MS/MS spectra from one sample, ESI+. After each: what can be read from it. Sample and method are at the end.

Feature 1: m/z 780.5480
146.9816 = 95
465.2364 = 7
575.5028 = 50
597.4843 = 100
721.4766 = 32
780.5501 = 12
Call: Ion C42H80NNaO8P+, likely [M+Na]+ of C42H80NO8P; structure open. Likely class: Glycerophospholipids. Confidence 0.83. Observed at 19.0 min.
Peak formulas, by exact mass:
146.9816: C2H5NaO4P+
465.2364: C23H39NaO6P+
575.5028: C37H67O4+
721.4766: C39H71NaO8P+ (C3H9N lost)
780.5501: C42H80NNaO8P+ precursor

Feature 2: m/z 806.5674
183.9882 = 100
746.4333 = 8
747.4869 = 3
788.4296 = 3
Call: Ion formula probably C46H81NO8P+. A better scan would help confirm this. Observed at 18.4 min.

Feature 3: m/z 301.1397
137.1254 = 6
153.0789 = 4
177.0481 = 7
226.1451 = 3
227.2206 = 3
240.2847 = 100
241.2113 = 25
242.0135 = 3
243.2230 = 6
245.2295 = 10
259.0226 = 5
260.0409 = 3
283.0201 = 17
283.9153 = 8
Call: The ion is C16H22NaO4+. This ion alone may not settle the call. Observed at 19.9 min.

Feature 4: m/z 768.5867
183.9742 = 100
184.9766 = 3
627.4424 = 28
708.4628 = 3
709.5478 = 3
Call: Ion formula probably C44H83NO7P+. A better scan would help confirm this. Some main peaks are unassigned, so the spectrum may be mixed. Observed at 20.1 min.

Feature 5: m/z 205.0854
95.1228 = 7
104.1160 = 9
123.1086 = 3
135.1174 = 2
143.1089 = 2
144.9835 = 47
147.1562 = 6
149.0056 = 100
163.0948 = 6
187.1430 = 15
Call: Ion formula probably C12H13O3+. A better scan would help confirm this. Some main peaks are unassigned, so the spectrum may be mixed. Observed at 17.3 min.

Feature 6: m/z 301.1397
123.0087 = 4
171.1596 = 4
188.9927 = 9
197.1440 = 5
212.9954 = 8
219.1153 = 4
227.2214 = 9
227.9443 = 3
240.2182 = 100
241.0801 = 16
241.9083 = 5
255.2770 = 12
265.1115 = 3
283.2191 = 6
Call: Ion formula probably C16H22NaO4+. A better scan would help confirm this. Observed at 17.5 min.

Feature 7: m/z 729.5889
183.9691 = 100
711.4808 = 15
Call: Ion formula probably C41H82N2O6P+. A better scan would help confirm this. Some main peaks are unassigned, so the spectrum may be mixed. Observed at 18.7 min.

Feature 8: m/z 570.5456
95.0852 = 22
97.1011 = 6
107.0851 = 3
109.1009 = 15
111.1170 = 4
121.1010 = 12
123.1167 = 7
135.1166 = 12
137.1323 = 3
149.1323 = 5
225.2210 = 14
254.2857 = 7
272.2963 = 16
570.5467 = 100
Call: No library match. Formula: undetermined. Fragments with one fitting formula: 149.1323 C11H17+, 137.1323 C10H17+, 135.1166 C10H15+, 123.1167 C9H15+, 121.1010 C9H13+, 111.1170 C8H15+, 109.1009 C8H13+, 107.0851 C8H11+, 97.1011 C7H13+, 95.0852 C7H11+. Observed at 17.1 min.

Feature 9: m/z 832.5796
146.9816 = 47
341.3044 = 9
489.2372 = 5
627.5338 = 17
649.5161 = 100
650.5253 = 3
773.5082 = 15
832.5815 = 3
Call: Tentatively the lipid PC 38:4 (C46H84NO8P, [M+Na]+). Confidence 0.50. Observed at 20.6 min.
Peak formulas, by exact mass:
146.9816: C2H5NaO4P+
341.3044: C21H41O3+
489.2372: C25H39NaO6P+
627.5338: C41H71O4+
773.5082: C43H75NaO8P+ (C3H9N lost)
832.5815: C46H84NNaO8P+ precursor

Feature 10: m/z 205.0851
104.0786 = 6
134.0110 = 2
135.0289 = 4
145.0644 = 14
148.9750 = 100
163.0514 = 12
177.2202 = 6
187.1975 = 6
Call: Ion formula probably C12H13O3+. A better scan would help confirm this. Some main peaks are unassigned, so the spectrum may be mixed. Observed at 19.2 min.

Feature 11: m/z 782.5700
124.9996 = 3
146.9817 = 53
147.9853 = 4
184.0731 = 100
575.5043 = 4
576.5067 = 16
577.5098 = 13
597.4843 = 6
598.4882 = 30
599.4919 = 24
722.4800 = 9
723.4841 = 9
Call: Tentatively the lipid PC 36:4 (C44H80NO8P, [M+H]+). A better scan would help confirm this. Confidence 0.58. Observed at 19.0 min.
Peak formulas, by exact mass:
184.0731: C5H15NO4P+

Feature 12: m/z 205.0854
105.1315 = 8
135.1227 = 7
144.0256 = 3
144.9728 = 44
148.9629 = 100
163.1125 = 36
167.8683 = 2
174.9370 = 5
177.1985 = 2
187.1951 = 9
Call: The ion is C12H13O3+. A better scan would help confirm this. Some main peaks are unassigned, so the spectrum may be mixed. Observed at 18.1 min.

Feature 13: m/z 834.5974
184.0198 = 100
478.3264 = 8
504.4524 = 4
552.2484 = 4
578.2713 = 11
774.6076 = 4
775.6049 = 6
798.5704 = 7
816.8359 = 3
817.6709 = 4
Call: Ion formula probably C48H85NO8P+. A better scan would help confirm this. Observed at 20.3 min.

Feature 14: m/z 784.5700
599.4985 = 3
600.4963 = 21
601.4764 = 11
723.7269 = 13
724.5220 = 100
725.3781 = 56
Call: Probably PC 34:1, C42H82NO8P, as [M+Na]+. What was isolated is the M+2 isotope of that ion. Confidence 0.77. Observed at 20.5 min.

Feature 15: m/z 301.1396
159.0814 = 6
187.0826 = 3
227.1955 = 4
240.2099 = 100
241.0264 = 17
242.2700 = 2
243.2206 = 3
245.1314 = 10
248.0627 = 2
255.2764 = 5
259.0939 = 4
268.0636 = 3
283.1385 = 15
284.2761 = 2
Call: The ion is C16H22NaO4+. This ion alone may not settle the call. Observed at 18.3 min.

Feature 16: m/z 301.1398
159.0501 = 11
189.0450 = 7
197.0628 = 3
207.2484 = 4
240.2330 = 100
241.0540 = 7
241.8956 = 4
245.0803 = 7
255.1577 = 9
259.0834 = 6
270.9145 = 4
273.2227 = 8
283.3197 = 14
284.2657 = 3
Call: The ion is C16H22NaO4+. This ion alone may not settle the call. Observed at 16.9 min.

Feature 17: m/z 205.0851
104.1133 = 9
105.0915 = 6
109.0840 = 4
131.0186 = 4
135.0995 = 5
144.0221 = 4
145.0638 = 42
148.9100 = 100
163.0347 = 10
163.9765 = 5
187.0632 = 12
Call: Ion formula probably C12H13O3+. A better scan would help confirm this. Some main peaks are unassigned, so the spectrum may be mixed. Observed at 20.1 min.

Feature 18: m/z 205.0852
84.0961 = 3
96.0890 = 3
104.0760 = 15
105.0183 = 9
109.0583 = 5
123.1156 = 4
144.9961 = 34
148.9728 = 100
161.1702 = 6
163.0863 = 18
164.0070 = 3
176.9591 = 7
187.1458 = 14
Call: Ion formula probably C12H13O3+. A better scan would help confirm this. Some main peaks are unassigned, so the spectrum may be mixed. Observed at 18.8 min.

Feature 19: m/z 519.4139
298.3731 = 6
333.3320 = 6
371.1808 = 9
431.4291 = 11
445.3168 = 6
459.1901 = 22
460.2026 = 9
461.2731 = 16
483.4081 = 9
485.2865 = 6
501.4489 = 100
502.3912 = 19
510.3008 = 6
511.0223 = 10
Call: Ion formula probably C31H55N2O4+. A better scan would help confirm this. Some main peaks are unassigned, so the spectrum may be mixed. Observed at 16.9 min.

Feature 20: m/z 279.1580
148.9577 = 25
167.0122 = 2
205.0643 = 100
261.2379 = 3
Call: Ion formula probably C16H23O4+. Some main peaks are unassigned, so the spectrum may be mixed. Observed at 18.2 min.

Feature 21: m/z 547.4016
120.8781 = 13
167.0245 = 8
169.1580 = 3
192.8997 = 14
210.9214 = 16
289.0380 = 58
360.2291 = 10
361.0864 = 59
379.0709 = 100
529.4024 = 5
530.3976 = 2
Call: Ion formula probably C30H59O6S+. A better scan would help confirm this. Some main peaks are unassigned, so the spectrum may be mixed. Observed at 16.8 min.

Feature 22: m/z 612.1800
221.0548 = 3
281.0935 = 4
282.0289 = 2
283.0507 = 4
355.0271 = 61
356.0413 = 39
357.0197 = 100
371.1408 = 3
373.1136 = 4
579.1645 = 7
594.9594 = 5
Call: Reads as siloxane background ion. A better scan would help confirm this. Confidence 0.93. Observed at 20.3 min.

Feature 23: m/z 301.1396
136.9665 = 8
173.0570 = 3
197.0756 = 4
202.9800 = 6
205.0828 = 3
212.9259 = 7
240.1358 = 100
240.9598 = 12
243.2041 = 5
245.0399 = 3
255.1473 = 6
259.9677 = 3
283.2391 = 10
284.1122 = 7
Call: Ion C16H22NaO4+, likely [M+Na]+ of C16H22O4; structure open. Likely class: Benzene and substituted derivatives. This ion alone may not settle the call. Confidence 0.88. Observed at 18.8 min.
Peak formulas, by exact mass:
240.1358: C13H20O4+•

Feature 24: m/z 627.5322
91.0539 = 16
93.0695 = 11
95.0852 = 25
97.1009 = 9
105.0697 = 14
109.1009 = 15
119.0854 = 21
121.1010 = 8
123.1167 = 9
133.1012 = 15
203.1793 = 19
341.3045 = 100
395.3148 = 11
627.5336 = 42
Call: Ion formula probably C41H71O4+. Observed at 16.9 min.
Peak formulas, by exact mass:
91.0539: C7H7+
93.0695: C7H9+
95.0852: C7H11+
97.1009: C7H13+
105.0697: C8H9+
109.1009: C8H13+
119.0854: C9H11+
121.1010: C9H13+
123.1167: C9H15+
133.1012: C10H13+
203.1793: C15H23+
341.3045: C21H41O3+
395.3148: C24H43O4+
627.5336: C41H71O4+ precursor

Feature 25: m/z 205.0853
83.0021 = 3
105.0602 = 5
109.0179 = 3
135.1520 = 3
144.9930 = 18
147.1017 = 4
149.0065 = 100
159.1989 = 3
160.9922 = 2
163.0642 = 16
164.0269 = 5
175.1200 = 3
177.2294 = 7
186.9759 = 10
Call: Ion formula probably C12H13O3+. A better scan would help confirm this. Some main peaks are unassigned, so the spectrum may be mixed. Observed at 17.0 min.

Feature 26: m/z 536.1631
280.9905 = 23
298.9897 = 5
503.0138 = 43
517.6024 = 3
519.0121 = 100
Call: Reads as siloxane background ion. A better scan would help confirm this. Confidence 0.93. Observed at 18.6 min.

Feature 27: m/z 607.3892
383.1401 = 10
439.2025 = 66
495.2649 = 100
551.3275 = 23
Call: Ion C38H56O4P+, likely [M+H]+ of C38H55O4P; structure open. Likely class: Organic phosphoric acids and derivatives. Confidence 0.88. Observed at 18.2 min.
Chance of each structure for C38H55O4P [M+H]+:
0.16 CC(C)(C)c1ccc(OP(=O)(Oc2ccc(C(C)(C)C)cc2C(C)(C)C)Oc2ccc(C(C)(C)C)cc2C(C)(C)C)cc1 (in silico)
0.04 (2-tert-butylphenyl) bis(2,4-ditert-butylphenyl) phosphate, CC(C)(C)c1ccc(OP(=O)(Oc2ccccc2C(C)(C)C)Oc2ccc(C(C)(C)C)cc2C(C)(C)C)c(C(C)(C)C)c1
0.80 not listed
Peak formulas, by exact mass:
383.1401: C22H24O4P+
439.2025: C26H32O4P+
495.2649: C30H40O4P+
551.3275: C34H48O4P+ (C4H8 lost)

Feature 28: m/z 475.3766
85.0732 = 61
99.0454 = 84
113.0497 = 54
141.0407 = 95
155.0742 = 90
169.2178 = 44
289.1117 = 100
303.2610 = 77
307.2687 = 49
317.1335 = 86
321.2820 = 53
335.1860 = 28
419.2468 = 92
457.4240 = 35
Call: Ion formula probably C30H51O4+. A better scan would help confirm this. Some main peaks are unassigned, so the spectrum may be mixed. Observed at 17.2 min.

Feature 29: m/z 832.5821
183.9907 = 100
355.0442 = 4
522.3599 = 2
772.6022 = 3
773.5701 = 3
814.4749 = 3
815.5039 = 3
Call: The ion is C48H83NO8P+. A better scan would help confirm this. Confidence 0.92. Observed at 18.3 min.
Peak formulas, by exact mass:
183.9907: C7H5O4P+•

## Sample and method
Instrument: LTQ Velos ETD
Method: LC-MS/MS lipidomics, positive mode
Run type: pooled QC
Dataset: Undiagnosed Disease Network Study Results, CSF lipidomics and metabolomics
